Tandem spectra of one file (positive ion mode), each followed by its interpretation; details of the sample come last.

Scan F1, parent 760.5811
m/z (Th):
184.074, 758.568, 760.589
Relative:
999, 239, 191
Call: C42H83NO8P+; most likely C42H82NO8P as [M+H]+. No structure assigned. Likely class: Glycerophospholipids. Estimated probability 0.93. Retention time: 580 s.
Assigned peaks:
- 184.074: C5H15NO4P+
- 760.589: C42H83NO8P+ precursor

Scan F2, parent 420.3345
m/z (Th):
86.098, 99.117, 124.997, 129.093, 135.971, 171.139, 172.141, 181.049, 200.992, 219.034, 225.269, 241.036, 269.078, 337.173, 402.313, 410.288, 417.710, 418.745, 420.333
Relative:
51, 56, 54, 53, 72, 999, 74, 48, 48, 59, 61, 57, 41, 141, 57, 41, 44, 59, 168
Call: [M+NH4]+ of C22H42O6; a weak lead is Triethylene glycol bis(2-ethylhexanoate), CCCCC(CC)C(=O)OCCOCCOCCOC(=O)C(CC)CCCC or something close to it. This scan alone may not settle the call. Estimated probability 0.67. Retention time: 578 s.
Assigned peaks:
- 99.117: C7H15+
- 171.139: C10H19O2+
- 420.333: C22H46NO6+ precursor
Ranked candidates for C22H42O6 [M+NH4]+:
- 27% Triethylene glycol bis(2-ethylhexanoate), CCCCC(CC)C(=O)OCCOCCOCCOC(=O)C(CC)CCCC
- 73% none of these

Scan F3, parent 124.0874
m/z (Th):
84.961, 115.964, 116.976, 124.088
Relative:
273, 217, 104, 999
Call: Tentative composition C6H10N3+. Retention time: 581 s.

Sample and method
Sample origin: Mus musculus
Mass spectrometer: maXis
Preparation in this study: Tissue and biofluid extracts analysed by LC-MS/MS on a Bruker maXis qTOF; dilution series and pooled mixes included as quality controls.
Sample: material: small intestine
Project: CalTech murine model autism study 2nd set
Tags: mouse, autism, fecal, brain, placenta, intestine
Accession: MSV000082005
